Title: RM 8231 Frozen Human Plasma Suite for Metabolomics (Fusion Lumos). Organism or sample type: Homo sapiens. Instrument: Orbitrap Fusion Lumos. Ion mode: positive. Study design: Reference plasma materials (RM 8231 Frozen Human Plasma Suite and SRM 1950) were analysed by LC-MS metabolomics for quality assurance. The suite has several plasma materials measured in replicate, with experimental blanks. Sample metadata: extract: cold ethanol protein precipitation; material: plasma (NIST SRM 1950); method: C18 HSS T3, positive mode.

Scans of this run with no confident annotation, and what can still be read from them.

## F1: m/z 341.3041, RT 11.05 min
{"ms2": [[55.0539,6,"C4H7+"],[57.0331,21,"C3H5O+"],[57.0695,67,"C4H9+"],[61.0100,4],[67.0537,9,"C5H7+"],[69.0694,10,"C5H9+"],[71.0850,44,"C5H11+"],[73.0462,69],[81.0693,13,"C6H9+"],[83.0849,10,"C6H11+"],[85.1005,25,"C6H13+"],[91.0567,100],[95.0849,19,"C7H11+"],[97.1004,8,"C7H13+"],[105.0723,3],[109.1005,9,"C8H13+"],[123.1160,4],[324.9857,11],[341.3041,37,"precursor"]]}
Result: Ion formula C21H41O3+; adduct and structure open. Likely class: Glycerolipids. Confidence 1.00.

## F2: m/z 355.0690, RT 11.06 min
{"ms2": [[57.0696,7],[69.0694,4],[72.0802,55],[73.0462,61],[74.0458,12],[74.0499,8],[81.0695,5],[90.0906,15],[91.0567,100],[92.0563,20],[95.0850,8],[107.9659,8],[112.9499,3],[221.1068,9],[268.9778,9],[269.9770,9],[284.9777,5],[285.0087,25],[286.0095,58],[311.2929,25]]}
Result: Likely metal adduct ion. This scan alone may not settle the call. Confidence 0.95.

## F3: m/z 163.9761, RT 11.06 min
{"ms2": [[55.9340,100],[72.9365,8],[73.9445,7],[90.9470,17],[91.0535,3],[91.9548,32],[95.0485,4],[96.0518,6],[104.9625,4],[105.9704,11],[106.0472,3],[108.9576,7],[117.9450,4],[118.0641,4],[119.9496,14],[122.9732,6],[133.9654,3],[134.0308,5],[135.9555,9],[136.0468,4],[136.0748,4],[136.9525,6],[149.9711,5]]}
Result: Likely inorganic or metal-containing ion. Confidence 0.80.

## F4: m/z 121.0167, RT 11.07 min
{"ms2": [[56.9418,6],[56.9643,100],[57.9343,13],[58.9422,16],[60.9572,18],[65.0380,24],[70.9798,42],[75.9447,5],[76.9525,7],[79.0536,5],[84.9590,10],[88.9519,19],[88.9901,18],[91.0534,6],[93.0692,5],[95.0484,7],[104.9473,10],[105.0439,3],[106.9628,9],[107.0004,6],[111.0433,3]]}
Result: Likely inorganic or metal-containing ion. Confidence 0.80.

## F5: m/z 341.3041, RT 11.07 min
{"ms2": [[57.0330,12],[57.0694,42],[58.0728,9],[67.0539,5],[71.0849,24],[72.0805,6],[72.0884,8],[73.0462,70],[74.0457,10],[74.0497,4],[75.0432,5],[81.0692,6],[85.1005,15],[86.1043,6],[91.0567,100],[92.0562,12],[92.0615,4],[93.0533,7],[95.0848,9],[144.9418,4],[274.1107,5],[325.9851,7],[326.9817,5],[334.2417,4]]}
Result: Ion formula C21H41O3+; adduct and structure open. This scan alone may not settle the call. Some main peaks are unassigned, so the spectrum may be mixed.

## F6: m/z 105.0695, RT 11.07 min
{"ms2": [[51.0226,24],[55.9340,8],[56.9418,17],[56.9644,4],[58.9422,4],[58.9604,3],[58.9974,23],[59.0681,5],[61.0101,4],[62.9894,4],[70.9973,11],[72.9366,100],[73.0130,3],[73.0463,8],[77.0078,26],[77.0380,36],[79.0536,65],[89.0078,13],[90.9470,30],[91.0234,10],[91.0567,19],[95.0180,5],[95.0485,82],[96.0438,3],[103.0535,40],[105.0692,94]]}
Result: Ion formula probably C8H9+.

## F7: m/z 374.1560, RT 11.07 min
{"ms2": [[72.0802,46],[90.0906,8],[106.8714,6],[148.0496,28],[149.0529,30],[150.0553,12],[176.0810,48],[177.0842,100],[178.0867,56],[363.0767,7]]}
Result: By mass alone: 90.0906 C4H12NO+, 72.0802 C4H10N+.

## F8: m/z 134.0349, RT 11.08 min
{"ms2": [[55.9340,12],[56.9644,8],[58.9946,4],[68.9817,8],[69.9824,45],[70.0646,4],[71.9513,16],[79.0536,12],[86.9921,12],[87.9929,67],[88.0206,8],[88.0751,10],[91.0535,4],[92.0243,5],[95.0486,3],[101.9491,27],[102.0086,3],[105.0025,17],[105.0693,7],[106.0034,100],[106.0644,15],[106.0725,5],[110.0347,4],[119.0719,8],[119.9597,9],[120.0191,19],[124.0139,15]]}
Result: Neutral losses: C2H4 to 106.0034, C2H6O to 87.9929. By mass alone: 79.0536 C6H7+.
